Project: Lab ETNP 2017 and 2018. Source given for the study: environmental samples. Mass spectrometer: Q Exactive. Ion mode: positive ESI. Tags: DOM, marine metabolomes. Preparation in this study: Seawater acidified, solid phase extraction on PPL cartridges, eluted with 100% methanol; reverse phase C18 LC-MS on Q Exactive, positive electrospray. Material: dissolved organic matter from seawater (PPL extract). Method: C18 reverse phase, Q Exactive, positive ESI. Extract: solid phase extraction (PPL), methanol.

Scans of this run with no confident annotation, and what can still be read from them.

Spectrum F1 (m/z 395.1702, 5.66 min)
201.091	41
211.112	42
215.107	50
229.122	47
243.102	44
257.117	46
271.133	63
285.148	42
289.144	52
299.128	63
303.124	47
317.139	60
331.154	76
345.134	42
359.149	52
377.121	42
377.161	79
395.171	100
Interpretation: C20H27O8+; most likely C20H26O8 as [M+H]+. No structure assigned. Confidence 0.96.
Assigned peaks: 201.091 = C13H13O2+; 211.112 = C15H15O+; 215.107 = C14H15O2+; 229.122 = C15H17O2+; 243.102 = C15H15O3+; 257.117 = C16H17O3+; 271.133 = C17H19O3+; 285.148 = C18H21O3+; 289.144 = C17H21O4+; 299.128 = C18H19O4+; 317.139 = C18H21O5+; 331.154 = C19H23O5+; 345.134 = C19H21O6+; 359.149 = C20H23O6+; 395.171 = precursor

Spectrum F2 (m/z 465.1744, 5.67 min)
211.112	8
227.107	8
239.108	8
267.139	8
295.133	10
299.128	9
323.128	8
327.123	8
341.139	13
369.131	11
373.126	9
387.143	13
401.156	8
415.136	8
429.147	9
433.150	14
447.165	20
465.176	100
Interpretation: C23H29O10+; most likely C23H28O10 as [M+H]+. No structure assigned. This scan alone may not settle the call. Confidence 0.77.
Assigned peaks: 211.112 = C15H15O+; 227.107 = C15H15O2+; 239.108 = C16H15O2+; 267.139 = C18H19O2+; 295.133 = C19H19O3+; 299.128 = C18H19O4+; 323.128 = C20H19O4+; 327.123 = C19H19O5+; 341.139 = C20H21O5+; 387.143 = C21H23O7+; 433.150 = C22H25O9+; 447.165 = C23H27O9+; 465.176 = precursor

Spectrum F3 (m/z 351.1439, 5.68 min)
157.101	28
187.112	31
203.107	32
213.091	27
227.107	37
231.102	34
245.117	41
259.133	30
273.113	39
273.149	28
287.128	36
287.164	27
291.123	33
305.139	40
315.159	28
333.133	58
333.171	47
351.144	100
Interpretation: C18H23O7+; most likely C18H22O7 as [M+H]+. No structure assigned. Confidence 0.90.
Assigned peaks: 157.101 = C12H13+; 187.112 = C13H15O+; 203.107 = C13H15O2+; 213.091 = C14H13O2+; 227.107 = C15H15O2+; 231.102 = C14H15O3+; 245.117 = C15H17O3+; 259.133 = C16H19O3+; 273.113 = C16H17O4+; 273.149 = C17H21O3+; 287.128 = C17H19O4+; 291.123 = C16H19O5+; 305.139 = C17H21O5+; 333.133 = C18H21O6+; 351.144 = precursor

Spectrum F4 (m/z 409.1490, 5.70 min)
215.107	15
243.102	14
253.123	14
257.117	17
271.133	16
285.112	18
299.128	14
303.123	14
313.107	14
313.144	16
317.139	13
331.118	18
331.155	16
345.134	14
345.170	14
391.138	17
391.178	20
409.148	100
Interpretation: C20H25O9+; most likely C20H24O9 as [M+H]+. No structure assigned. Confidence 0.87.
Assigned peaks: 215.107 = C14H15O2+; 243.102 = C15H15O3+; 253.123 = C17H17O2+; 257.117 = C16H17O3+; 271.133 = C17H19O3+; 285.112 = C17H17O4+; 299.128 = C18H19O4+; 303.123 = C17H19O5+; 313.107 = C18H17O5+; 313.144 = C19H21O4+; 317.139 = C18H21O5+; 331.118 = C18H19O6+; 331.155 = C19H23O5+; 345.134 = C19H21O6+; 391.138 = C20H23O8+; 409.148 = precursor

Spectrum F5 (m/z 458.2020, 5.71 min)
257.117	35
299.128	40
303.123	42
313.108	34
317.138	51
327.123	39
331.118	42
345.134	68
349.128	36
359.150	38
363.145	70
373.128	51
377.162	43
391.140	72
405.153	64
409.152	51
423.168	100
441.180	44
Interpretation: C21H32NO10+; most likely C21H28O10 as [M+NH4]+. No structure assigned. Confidence 0.95.
Assigned peaks: 299.128 = C18H19O4+; 313.108 = C18H17O5+; 317.138 = C18H21O5+; 327.123 = C19H19O5+; 331.118 = C18H19O6+; 345.134 = C19H21O6+; 349.128 = C18H21O7+; 359.150 = C20H23O6+; 363.145 = C19H23O7+; 373.128 = C20H21O7+; 391.140 = C20H23O8+

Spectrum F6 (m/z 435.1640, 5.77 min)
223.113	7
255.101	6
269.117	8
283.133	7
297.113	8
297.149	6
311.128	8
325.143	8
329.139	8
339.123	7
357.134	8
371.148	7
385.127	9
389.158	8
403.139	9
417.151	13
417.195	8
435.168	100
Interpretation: Likely metal adduct ion. Confidence 0.58.

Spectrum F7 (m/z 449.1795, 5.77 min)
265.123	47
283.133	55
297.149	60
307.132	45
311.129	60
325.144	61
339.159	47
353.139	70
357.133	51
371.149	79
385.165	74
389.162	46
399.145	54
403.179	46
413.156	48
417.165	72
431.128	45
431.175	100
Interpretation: Composition C23H29O9+; not identified further. This scan alone may not settle the call. Confidence 0.97.
Assigned peaks: 283.133 = C18H19O3+; 297.149 = C19H21O3+; 307.132 = C20H19O3+; 311.129 = C19H19O4+; 325.144 = C20H21O4+; 339.159 = C21H23O4+; 353.139 = C21H21O5+; 357.133 = C20H21O6+; 371.149 = C21H23O6+; 385.165 = C22H25O6+; 399.145 = C22H23O7+

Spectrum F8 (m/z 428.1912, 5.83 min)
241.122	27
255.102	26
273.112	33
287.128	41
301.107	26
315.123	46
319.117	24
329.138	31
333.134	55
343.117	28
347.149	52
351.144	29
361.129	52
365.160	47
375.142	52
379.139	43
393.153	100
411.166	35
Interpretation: C20H30NO9+; most likely C20H26O9 as [M+NH4]+. No structure assigned. Confidence 0.97.
Assigned peaks: 287.128 = C17H19O4+; 301.107 = C17H17O5+; 315.123 = C18H19O5+; 319.117 = C17H19O6+; 329.138 = C19H21O5+; 333.134 = C18H21O6+; 343.117 = C19H19O6+; 347.149 = C19H23O6+; 351.144 = C18H23O7+; 361.129 = C19H21O7+; 365.160 = C19H25O7+; 379.139 = C19H23O8+; 411.166 = C20H27O9+

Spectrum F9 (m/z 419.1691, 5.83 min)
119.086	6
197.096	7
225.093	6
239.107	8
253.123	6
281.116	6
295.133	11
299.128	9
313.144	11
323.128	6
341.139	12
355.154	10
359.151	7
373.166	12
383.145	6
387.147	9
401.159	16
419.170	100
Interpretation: Composition C22H27O8+; not identified further. This scan alone may not settle the call. Confidence 0.91.
Assigned peaks: 119.086 = C9H11+; 197.096 = C14H13O+; 239.107 = C16H15O2+; 281.116 = C18H17O3+; 295.133 = C19H19O3+; 299.128 = C18H19O4+; 313.144 = C19H21O4+; 323.128 = C20H19O4+; 341.139 = C20H21O5+; 355.154 = C21H23O5+; 373.166 = C21H25O6+; 401.159 = C22H25O7+; 419.170 = precursor

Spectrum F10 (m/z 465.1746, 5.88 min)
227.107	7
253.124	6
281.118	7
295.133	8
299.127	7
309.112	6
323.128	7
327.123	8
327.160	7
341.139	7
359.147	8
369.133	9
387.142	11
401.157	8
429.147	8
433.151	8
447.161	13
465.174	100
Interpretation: C23H29O10+; most likely C23H28O10 as [M+H]+. No structure assigned. This scan alone may not settle the call. Confidence 0.74.
Assigned peaks: 227.107 = C15H15O2+; 281.118 = C18H17O3+; 295.133 = C19H19O3+; 299.127 = C18H19O4+; 323.128 = C20H19O4+; 327.123 = C19H19O5+; 327.160 = C20H23O4+; 341.139 = C20H21O5+; 369.133 = C21H21O6+; 433.151 = C22H25O9+; 465.174 = precursor

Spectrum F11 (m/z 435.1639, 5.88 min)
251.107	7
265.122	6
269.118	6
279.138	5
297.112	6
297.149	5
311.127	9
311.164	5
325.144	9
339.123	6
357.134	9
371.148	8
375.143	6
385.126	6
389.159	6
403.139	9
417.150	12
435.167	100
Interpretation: Likely metal adduct ion. Confidence 0.58.

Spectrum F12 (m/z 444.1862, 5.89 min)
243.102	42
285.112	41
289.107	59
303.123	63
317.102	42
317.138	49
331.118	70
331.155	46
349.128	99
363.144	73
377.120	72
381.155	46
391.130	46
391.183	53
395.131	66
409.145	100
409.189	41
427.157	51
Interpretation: Composition C20H30NO10+; not identified further. Confidence 1.00.
Assigned peaks: 243.102 = C15H15O3+; 285.112 = C17H17O4+; 303.123 = C17H19O5+; 317.102 = C17H17O6+; 317.138 = C18H21O5+; 331.118 = C18H19O6+; 349.128 = C18H21O7+; 363.144 = C19H23O7+; 381.155 = C19H25O8+; 391.183 = C17H29NO9+•

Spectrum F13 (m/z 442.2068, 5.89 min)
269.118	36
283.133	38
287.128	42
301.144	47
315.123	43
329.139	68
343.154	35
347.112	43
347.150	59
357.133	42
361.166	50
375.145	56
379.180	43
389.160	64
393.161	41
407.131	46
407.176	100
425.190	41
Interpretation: Composition C21H32NO9+; not identified further.

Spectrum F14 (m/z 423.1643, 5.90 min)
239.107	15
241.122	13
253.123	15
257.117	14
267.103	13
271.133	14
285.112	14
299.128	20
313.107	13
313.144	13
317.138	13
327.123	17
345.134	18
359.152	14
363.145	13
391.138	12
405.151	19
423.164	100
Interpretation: C21H27O9+; most likely C21H26O9 as [M+H]+. No structure assigned. Confidence 0.88.
Assigned peaks: 239.107 = C16H15O2+; 241.122 = C16H17O2+; 253.123 = C17H17O2+; 257.117 = C16H17O3+; 271.133 = C17H19O3+; 285.112 = C17H17O4+; 299.128 = C18H19O4+; 313.107 = C18H17O5+; 313.144 = C19H21O4+; 317.138 = C18H21O5+; 327.123 = C19H19O5+; 345.134 = C19H21O6+; 391.138 = C20H23O8+; 423.164 = precursor

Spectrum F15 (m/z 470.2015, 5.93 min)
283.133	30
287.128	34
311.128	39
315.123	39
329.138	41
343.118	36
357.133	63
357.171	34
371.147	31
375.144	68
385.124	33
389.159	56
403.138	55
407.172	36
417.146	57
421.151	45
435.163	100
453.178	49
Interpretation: C22H32NO10+; most likely C22H28O10 as [M+NH4]+. No structure assigned. Confidence 0.97.
Assigned peaks: 287.128 = C17H19O4+; 311.128 = C19H19O4+; 329.138 = C19H21O5+; 343.118 = C19H19O6+; 357.133 = C20H21O6+; 375.144 = C20H23O7+; 389.159 = C21H25O7+; 403.138 = C21H23O8+

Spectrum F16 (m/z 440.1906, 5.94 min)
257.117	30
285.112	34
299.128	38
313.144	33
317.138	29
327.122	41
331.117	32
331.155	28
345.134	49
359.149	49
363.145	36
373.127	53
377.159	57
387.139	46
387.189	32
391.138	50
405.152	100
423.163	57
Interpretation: Composition C21H30NO9+; not identified further. Confidence 0.99.
Assigned peaks: 257.117 = C16H17O3+; 299.128 = C18H19O4+; 313.144 = C19H21O4+; 317.138 = C18H21O5+; 327.122 = C19H19O5+; 331.117 = C18H19O6+; 331.155 = C19H23O5+; 345.134 = C19H21O6+; 359.149 = C20H23O6+; 363.145 = C19H23O7+; 377.159 = C20H25O7+; 387.189 = C18H29NO8+•; 391.138 = C20H23O8+

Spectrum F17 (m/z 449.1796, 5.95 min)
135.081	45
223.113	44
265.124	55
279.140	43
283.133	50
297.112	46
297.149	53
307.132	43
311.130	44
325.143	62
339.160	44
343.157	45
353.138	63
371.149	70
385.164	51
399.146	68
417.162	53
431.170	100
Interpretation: Ion formula probably C23H29O9+. This scan alone may not settle the call. Confidence 0.88.
Assigned peaks: 135.081 = C9H11O+; 283.133 = C18H19O3+; 297.112 = C18H17O4+; 297.149 = C19H21O3+; 307.132 = C20H19O3+; 325.143 = C20H21O4+; 339.160 = C21H23O4+; 353.138 = C21H21O5+; 371.149 = C21H23O6+; 385.164 = C22H25O6+; 431.170 = C23H27O8+

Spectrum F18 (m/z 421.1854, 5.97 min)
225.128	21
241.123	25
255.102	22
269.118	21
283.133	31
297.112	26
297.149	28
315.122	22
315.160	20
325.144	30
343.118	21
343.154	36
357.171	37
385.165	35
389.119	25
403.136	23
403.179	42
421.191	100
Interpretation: C22H29O8+; most likely C22H28O8 as [M+H]+. No structure assigned. Confidence 0.94.
Assigned peaks: 225.128 = C16H17O+; 241.123 = C16H17O2+; 255.102 = C16H15O3+; 283.133 = C18H19O3+; 297.149 = C19H21O3+; 315.122 = C18H19O5+; 315.160 = C19H23O4+; 325.144 = C20H21O4+; 343.118 = C19H19O6+; 343.154 = C20H23O5+; 357.171 = C21H25O5+; 385.165 = C22H25O6+

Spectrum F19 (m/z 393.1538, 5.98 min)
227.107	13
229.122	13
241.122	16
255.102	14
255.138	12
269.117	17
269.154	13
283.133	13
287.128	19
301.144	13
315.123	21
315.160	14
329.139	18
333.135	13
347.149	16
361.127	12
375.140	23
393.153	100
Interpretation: C20H25O8+; most likely C20H24O8 as [M+H]+. No structure assigned. Confidence 0.90.
Assigned peaks: 227.107 = C15H15O2+; 229.122 = C15H17O2+; 241.122 = C16H17O2+; 255.102 = C16H15O3+; 255.138 = C17H19O2+; 269.117 = C17H17O3+; 269.154 = C18H21O2+; 283.133 = C18H19O3+; 287.128 = C17H19O4+; 301.144 = C18H21O4+; 315.123 = C18H19O5+; 315.160 = C19H23O4+; 329.139 = C19H21O5+; 347.149 = C19H23O6+; 393.153 = precursor

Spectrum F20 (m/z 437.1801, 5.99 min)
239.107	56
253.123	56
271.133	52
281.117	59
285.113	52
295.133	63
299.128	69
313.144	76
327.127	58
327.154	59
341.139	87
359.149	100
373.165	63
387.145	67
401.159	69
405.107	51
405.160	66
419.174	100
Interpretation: C22H29O9+; most likely C22H28O9 as [M+H]+. No structure assigned. Confidence 0.94.
Assigned peaks: 239.107 = C16H15O2+; 253.123 = C17H17O2+; 271.133 = C17H19O3+; 285.113 = C17H17O4+; 295.133 = C19H19O3+; 299.128 = C18H19O4+; 313.144 = C19H21O4+; 341.139 = C20H21O5+; 359.149 = C20H23O6+; 373.165 = C21H25O6+; 401.159 = C22H25O7+

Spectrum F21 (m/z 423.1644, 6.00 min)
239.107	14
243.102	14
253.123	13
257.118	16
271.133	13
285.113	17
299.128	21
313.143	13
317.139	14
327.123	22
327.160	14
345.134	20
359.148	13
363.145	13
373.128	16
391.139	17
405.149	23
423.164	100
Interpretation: C21H27O9+; most likely C21H26O9 as [M+H]+. No structure assigned. Confidence 0.87.
Assigned peaks: 239.107 = C16H15O2+; 243.102 = C15H15O3+; 253.123 = C17H17O2+; 257.118 = C16H17O3+; 271.133 = C17H19O3+; 285.113 = C17H17O4+; 299.128 = C18H19O4+; 313.143 = C19H21O4+; 317.139 = C18H21O5+; 327.123 = C19H19O5+; 327.160 = C20H23O4+; 345.134 = C19H21O6+; 363.145 = C19H23O7+; 373.128 = C20H21O7+; 391.139 = C20H23O8+; 423.164 = precursor

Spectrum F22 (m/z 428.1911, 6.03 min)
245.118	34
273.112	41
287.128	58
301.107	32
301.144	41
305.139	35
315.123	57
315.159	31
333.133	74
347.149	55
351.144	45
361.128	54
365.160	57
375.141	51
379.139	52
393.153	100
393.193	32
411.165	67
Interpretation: C20H30NO9+; most likely C20H26O9 as [M+NH4]+. No structure assigned. Confidence 0.96.
Assigned peaks: 245.118 = C15H17O3+; 287.128 = C17H19O4+; 301.107 = C17H17O5+; 301.144 = C18H21O4+; 305.139 = C17H21O5+; 315.123 = C18H19O5+; 315.159 = C19H23O4+; 333.133 = C18H21O6+; 347.149 = C19H23O6+; 351.144 = C18H23O7+; 361.128 = C19H21O7+; 365.160 = C19H25O7+; 379.139 = C19H23O8+; 411.165 = C20H27O9+

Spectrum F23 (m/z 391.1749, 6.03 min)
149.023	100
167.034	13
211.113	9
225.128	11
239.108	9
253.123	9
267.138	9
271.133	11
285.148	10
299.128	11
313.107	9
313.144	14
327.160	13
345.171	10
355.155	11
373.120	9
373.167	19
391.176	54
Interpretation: C21H27O7+; most likely C21H26O7 as [M+H]+. No structure assigned. Confidence 0.75.
Ranked candidates for C21H26O7 [M+H]+: Salvinorin B, COC(=O)C1CC(O)C(=O)C2C1(C)CCC1C(=O)OC(c3ccoc3)CC12C 0.24; C=C1CC23CC1(O)CCC2C12C=COC(O1)C(C)(C(=O)OC)C2C3C(=O)OC 0.10; CCOC(=O)C1CC(O)CC2C1C1CC3(OC(c4ccoc4)CC23C)C(=O)O1 0.06; something else 0.60
Assigned peaks: 149.023 = C8H5O3+; 167.034 = C8H7O4+; 211.113 = C15H15O+; 225.128 = C16H17O+; 239.108 = C16H15O2+; 253.123 = C17H17O2+; 267.138 = C18H19O2+; 271.133 = C17H19O3+; 285.148 = C18H21O3+; 299.128 = C18H19O4+; 313.107 = C18H17O5+; 313.144 = C19H21O4+; 327.160 = C20H23O4+; 345.171 = C20H25O5+; 355.155 = C21H23O5+; 391.176 = precursor

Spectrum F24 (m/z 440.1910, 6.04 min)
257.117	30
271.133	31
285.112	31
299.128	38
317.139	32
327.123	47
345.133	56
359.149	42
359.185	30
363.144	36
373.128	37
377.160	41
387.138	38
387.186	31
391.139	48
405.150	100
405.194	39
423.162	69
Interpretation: C21H30NO9+; most likely C21H26O9 as [M+NH4]+. No structure assigned. Confidence 0.97.
Assigned peaks: 257.117 = C16H17O3+; 271.133 = C17H19O3+; 299.128 = C18H19O4+; 317.139 = C18H21O5+; 327.123 = C19H19O5+; 345.133 = C19H21O6+; 359.149 = C20H23O6+; 363.144 = C19H23O7+; 373.128 = C20H21O7+; 377.160 = C20H25O7+; 391.139 = C20H23O8+

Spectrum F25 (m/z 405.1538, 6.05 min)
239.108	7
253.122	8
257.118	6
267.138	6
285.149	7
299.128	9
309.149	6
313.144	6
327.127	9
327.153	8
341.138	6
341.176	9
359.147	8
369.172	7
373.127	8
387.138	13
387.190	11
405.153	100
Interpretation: Probably not a sample metabolite as such: calcium adduct ion, CaC15H29N2O8+. Confidence 0.69.
